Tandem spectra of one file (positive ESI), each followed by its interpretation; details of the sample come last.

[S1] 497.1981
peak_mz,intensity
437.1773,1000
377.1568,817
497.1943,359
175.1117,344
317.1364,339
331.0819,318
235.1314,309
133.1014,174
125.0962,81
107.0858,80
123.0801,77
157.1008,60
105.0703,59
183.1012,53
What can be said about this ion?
Low-mass fragments fit 157.1008 C12H13+, 133.1014 C10H13+, 125.0962 C8H13O+, 123.0801 C8H11O+, 107.0858 C8H11+, 105.0703 C8H9+. No formula scored well. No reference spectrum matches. Retention 236 s.

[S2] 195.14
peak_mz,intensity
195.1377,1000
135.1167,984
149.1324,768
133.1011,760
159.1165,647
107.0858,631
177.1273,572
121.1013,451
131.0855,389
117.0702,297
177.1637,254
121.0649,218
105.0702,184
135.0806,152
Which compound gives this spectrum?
Low-mass fragments fit 135.0806 C9H11O+, 121.1013 C9H13+, 121.0649 C8H9O+, 107.0858 C8H11+, 105.0702 C8H9+. No formula scored well. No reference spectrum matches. Retention 244 s.

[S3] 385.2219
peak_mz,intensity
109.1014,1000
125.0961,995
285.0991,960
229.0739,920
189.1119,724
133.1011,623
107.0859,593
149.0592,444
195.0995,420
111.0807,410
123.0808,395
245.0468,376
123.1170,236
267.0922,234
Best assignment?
Low-mass fragments fit 133.1011 C10H13+, 125.0961 C8H13O+, 123.1170 C9H15+, 123.0808 C8H11O+, 111.0807 C7H11O+, 109.1014 C8H13+, 107.0859 C8H11+. No formula scored well. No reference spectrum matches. Retention 243 s.

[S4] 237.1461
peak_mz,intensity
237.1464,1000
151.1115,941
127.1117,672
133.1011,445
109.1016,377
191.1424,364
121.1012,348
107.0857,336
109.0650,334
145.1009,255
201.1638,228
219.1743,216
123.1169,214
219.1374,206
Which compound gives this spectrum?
Low-mass fragments fit 127.1117 C8H15O+, 123.1169 C9H15+, 109.1016 C8H13+. No formula scored well. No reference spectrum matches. Retention 242 s.

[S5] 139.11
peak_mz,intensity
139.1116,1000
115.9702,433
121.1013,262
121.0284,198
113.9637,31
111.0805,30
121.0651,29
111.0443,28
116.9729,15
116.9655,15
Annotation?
Low-mass fragments fit 121.1013 C9H13+, 111.0805 C7H11O+. No formula scored well. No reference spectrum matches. Retention 241 s.

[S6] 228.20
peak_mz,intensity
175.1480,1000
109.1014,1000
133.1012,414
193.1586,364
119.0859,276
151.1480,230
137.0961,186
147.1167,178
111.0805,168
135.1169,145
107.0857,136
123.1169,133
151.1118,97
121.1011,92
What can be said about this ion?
No formula scored well. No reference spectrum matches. Retention 244 s.

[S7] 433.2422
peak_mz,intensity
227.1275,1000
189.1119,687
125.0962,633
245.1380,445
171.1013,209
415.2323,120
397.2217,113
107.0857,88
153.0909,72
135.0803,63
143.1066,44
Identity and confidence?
Probably not a sample metabolite as such: magnesium adduct ion, MgC18H39N3O5S+. Retention 237 s.

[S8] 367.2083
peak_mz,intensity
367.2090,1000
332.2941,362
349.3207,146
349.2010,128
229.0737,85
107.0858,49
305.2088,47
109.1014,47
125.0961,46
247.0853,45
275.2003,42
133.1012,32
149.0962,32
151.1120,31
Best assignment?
Low-mass fragments fit 151.1120 C10H15O+, 149.0962 C10H13O+, 133.1012 C10H13+, 125.0961 C8H13O+, 109.1014 C8H13+, 107.0858 C8H11+. No formula scored well. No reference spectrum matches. Retention 244 s.

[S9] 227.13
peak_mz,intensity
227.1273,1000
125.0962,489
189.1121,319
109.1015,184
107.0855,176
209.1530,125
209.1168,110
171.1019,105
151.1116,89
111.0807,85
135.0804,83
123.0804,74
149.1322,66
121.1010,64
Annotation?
Low-mass fragments fit 171.1019 C9H15O3+, 149.1322 C11H17+, 121.1010 C9H13+, 109.1015 C8H13+, 107.0855 C8H11+. No formula scored well. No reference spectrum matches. Retention 240 s.

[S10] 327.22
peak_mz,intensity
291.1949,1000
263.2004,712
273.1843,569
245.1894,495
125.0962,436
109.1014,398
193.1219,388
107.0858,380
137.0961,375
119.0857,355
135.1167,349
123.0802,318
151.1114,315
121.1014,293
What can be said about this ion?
Low-mass fragments fit 151.1114 C10H15O+, 137.0961 C9H13O+, 135.1167 C10H15+, 125.0962 C8H13O+, 123.0802 C8H11O+, 121.1014 C9H13+, 119.0857 C9H11+, 109.1014 C8H13+, 107.0858 C8H11+. No formula scored well. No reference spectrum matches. Retention 244 s.

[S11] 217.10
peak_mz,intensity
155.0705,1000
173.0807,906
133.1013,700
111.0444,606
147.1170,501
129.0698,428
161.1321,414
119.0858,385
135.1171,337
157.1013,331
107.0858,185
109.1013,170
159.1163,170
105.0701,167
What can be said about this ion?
Low-mass fragments fit 135.1171 C10H15+, 129.0698 C10H9+, 111.0444 C6H7O2+, 109.1013 C8H13+, 107.0858 C8H11+. No formula scored well. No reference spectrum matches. Retention 238 s.

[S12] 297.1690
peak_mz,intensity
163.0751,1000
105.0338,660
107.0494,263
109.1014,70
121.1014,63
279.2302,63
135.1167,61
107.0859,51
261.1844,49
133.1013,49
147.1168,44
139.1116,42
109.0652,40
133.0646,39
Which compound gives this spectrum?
Low-mass fragments fit 135.1167 C10H15+, 121.1014 C9H13+, 109.1014 C8H13+, 107.0859 C8H11+, 107.0494 C7H7O+. No formula scored well. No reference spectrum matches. Retention 239 s.

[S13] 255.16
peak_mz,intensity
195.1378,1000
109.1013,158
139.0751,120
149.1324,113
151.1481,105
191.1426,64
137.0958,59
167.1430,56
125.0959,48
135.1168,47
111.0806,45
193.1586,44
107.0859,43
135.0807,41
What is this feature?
Low-mass fragments fit 167.1430 C11H19O+, 151.1481 C11H19+, 149.1324 C11H17+, 137.0958 C9H13O+, 109.1013 C8H13+. No formula scored well. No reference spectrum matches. Retention 242 s.

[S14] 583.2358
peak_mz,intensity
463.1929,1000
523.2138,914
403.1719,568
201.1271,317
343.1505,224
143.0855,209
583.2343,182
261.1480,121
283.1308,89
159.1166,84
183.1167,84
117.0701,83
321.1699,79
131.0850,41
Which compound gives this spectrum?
Low-mass fragments fit 159.1166 C12H15+, 143.0855 C11H11+, 117.0701 C9H9+. No formula scored well. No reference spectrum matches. Retention 247 s.

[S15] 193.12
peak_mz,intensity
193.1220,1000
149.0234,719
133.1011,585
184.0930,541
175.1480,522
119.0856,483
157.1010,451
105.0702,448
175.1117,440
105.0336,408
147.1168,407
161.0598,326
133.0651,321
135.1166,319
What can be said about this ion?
Low-mass fragments fit 119.0856 C9H11+. No formula scored well. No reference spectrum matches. Retention 242 s.

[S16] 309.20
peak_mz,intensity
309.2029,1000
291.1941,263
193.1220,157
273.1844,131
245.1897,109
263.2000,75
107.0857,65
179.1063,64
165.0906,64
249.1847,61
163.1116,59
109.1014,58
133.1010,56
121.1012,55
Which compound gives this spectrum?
Low-mass fragments fit 163.1116 C11H15O+, 133.1010 C10H13+, 121.1012 C9H13+, 109.1014 C8H13+, 107.0857 C8H11+. No formula scored well. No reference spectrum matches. Retention 249 s.

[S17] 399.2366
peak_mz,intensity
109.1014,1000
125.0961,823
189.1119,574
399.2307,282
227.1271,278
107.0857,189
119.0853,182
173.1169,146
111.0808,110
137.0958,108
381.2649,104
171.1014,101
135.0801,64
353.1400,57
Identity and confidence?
Low-mass fragments fit 173.1169 C9H17O3+, 171.1014 C9H15O3+, 137.0958 C9H13O+, 135.0801 C9H11O+, 125.0961 C8H13O+, 119.0853 C9H11+, 111.0808 C7H11O+, 109.1014 C8H13+, 107.0857 C8H11+. No formula scored well. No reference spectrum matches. Retention 249 s.

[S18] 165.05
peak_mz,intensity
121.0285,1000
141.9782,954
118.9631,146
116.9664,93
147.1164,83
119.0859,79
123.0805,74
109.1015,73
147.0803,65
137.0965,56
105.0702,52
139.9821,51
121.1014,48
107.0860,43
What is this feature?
Low-mass fragments fit 105.0702 C8H9+. No formula scored well. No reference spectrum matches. Retention 246 s.

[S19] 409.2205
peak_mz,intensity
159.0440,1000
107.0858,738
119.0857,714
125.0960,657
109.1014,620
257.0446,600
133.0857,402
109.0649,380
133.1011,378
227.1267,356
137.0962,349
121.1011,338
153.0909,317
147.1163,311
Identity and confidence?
Low-mass fragments fit 147.1163 C11H15+, 137.0962 C9H13O+, 133.1011 C10H13+, 133.0857 C6H13O3+, 125.0960 C8H13O+, 121.1011 C9H13+, 119.0857 C9H11+, 109.1014 C8H13+, 109.0649 C7H9O+, 107.0858 C8H11+. Often a marker: 133.0857 (polyethylene glycol unit); isomers are possible. No formula scored well. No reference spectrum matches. Retention 247 s.

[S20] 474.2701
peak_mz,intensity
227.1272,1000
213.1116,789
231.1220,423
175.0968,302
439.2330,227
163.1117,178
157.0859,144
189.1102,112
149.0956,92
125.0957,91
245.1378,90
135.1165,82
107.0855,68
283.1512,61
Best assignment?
Low-mass fragments fit 163.1117 C11H15O+, 157.0859 C8H13O3+, 149.0956 C10H13O+, 135.1165 C10H15+, 125.0957 C8H13O+, 107.0855 C8H11+. No formula scored well. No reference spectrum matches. Retention 245 s.

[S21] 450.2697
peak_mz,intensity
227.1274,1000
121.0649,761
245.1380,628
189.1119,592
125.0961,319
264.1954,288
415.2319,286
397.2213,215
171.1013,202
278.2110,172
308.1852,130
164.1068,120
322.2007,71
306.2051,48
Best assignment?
Low-mass fragments fit 171.1013 C9H15O3+, 164.1068 C10H14NO+, 125.0961 C8H13O+, 121.0649 C8H9O+. No formula scored well. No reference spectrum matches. Retention 237 s.

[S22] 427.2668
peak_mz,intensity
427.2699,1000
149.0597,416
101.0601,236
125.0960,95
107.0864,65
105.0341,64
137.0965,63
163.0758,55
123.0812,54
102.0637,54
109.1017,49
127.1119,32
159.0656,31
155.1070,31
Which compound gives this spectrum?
Low-mass fragments fit 155.1070 C9H15O2+, 137.0965 C9H13O+, 127.1119 C8H15O+, 125.0960 C8H13O+, 109.1017 C8H13+, 101.0601 C5H9O2+. No formula scored well. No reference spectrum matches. Retention 236 s.

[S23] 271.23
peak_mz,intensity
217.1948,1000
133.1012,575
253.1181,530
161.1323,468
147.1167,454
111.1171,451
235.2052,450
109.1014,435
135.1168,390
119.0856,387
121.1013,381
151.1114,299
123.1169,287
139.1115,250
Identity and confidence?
No formula scored well. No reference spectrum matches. Retention 238 s.

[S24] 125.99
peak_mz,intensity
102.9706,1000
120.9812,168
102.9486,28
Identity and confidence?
Reads as inorganic or metal-containing ion. Retention 246 s.

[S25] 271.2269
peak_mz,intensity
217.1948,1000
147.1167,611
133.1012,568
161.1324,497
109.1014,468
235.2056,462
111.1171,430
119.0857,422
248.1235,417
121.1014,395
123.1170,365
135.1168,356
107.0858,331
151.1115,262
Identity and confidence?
Low-mass fragments fit 123.1170 C9H15+, 111.1171 C8H15+, 109.1014 C8H13+. No formula scored well. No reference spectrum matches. Retention 243 s.

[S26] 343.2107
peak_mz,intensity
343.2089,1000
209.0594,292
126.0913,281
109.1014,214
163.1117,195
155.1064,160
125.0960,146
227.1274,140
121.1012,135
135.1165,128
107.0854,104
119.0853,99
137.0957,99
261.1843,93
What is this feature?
Low-mass fragments fit 163.1117 C11H15O+, 155.1064 C9H15O2+, 137.0957 C9H13O+, 135.1165 C10H15+, 126.0913 C7H12NO+, 125.0960 C8H13O+, 121.1012 C9H13+, 119.0853 C9H11+, 109.1014 C8H13+, 107.0854 C8H11+. No formula scored well. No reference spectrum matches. Retention 248 s.

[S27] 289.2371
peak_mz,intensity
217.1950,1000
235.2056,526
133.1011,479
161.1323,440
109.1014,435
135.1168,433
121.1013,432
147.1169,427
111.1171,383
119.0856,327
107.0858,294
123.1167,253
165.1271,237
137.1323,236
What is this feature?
Low-mass fragments fit 111.1171 C8H15+. No formula scored well. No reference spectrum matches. Retention 240 s.

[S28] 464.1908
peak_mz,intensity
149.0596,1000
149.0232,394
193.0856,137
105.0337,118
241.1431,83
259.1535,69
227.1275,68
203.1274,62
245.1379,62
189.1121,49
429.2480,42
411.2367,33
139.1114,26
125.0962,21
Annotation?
No formula scored well. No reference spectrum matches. Retention 247 s.

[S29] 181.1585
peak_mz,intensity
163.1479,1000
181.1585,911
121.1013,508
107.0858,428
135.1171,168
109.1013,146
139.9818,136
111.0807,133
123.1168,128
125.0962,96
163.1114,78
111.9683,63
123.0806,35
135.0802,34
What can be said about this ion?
Low-mass fragments fit 163.1479 C12H19+, 135.1171 C10H15+, 125.0962 C8H13O+, 123.1168 C9H15+, 121.1013 C9H13+, 111.0807 C7H11O+, 109.1013 C8H13+, 107.0858 C8H11+. No formula scored well. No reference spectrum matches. Retention 238 s.

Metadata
Listed for the study as a whole: Homo sapiens, Felis catus
Mass spectrometer: qExactive
Preparation in this study: Swabs extracted 2 h in 70% methanol, dried, redissolved in methanol; Vanquish UHPLC C18 Kinetex column, water/acetonitrile with 0.1% formic acid gradient, QExactive positive mode data-dependent MS/MS.
Run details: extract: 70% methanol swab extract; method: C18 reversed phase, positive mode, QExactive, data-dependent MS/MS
Data set: Fermentation Festival Samples GNPS
